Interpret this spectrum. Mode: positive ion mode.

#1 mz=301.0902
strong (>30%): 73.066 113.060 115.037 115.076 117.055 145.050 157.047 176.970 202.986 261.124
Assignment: By mass alone: 117.055 C5H9O3+, 73.066 C4H9O+. Eluted at 220 s.

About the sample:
Species: Fusarium fujikuroi
Instrument: Q Exactive
Sample: material: culture extract; medium: high-nitrogen ICI medium (60 mM NH4NO3); treatment: unconditioned medium control
Study: Fusarium
Accession: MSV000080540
